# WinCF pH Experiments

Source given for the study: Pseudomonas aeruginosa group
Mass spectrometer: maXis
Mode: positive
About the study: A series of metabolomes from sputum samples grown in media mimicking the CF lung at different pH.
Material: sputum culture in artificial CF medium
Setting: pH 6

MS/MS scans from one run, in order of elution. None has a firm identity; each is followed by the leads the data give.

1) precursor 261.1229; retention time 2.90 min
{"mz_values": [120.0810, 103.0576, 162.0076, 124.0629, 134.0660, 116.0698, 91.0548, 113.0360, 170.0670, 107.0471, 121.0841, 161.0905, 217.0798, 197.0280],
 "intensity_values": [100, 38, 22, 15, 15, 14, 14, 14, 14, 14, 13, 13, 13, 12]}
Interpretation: C14H17N2O3+; most likely C14H16N2O3 as [M+H]+. No structure assigned.

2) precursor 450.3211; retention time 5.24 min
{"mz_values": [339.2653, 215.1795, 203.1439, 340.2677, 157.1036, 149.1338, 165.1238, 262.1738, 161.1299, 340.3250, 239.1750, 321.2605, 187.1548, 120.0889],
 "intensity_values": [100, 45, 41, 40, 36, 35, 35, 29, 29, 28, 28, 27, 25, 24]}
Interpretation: The ion is C26H44NO5+. Some main peaks are unassigned, so the spectrum may be mixed.

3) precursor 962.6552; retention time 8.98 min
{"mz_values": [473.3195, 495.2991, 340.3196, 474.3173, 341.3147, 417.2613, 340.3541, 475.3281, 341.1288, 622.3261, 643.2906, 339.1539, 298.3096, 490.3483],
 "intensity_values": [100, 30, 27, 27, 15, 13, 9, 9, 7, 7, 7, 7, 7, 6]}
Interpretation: C58H94NO6P2+; most likely C29H45O3P as [2M+NH4]+. No structure assigned. Likely class: Benzene and substituted derivatives. This ion alone may not settle the call.
Peak formulas, by exact mass: 298.3096 C19H40NO+; 340.3196 C21H42NO2+

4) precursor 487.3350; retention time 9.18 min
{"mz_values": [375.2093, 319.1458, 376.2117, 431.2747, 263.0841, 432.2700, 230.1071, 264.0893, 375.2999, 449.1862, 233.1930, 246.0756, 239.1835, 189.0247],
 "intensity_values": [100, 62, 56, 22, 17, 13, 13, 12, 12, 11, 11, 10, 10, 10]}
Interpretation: Best ion formula, uncertain: C30H48O3P+. Likely class: Benzene and substituted derivatives.
Peak formulas, by exact mass: 264.0893 C14H17O3P+•; 319.1458 C18H24O3P+; 375.2093 C22H32O3P+

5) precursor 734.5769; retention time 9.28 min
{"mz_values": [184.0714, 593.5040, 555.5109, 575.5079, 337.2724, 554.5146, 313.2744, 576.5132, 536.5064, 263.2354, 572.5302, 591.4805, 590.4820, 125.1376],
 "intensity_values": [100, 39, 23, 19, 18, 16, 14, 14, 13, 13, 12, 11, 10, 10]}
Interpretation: Mass differences fit C6H12O6 to 554.5146. No formula scored well. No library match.

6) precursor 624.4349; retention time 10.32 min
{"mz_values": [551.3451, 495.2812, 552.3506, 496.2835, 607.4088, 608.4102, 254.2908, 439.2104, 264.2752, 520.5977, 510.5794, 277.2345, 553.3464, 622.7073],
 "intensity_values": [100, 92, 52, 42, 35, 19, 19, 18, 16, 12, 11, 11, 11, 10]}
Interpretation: Mass differences fit NH3 to 607.4088. No formula scored well. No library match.

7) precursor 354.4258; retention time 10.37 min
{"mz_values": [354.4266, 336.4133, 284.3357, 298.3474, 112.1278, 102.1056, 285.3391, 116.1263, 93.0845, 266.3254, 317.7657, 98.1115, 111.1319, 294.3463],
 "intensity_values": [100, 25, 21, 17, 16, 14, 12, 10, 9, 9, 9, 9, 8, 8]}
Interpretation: Mass differences fit H2O to 336.4133. No formula scored well. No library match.

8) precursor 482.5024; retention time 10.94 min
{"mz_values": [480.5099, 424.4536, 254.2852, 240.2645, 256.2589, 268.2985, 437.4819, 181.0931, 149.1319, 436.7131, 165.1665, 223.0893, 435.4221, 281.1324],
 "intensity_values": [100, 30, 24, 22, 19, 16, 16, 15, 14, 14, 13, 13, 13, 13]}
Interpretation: Mass differences fit CH3NO to 437.4819. Fragments with one fitting formula: 149.1319 C11H17+. No formula scored well. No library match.
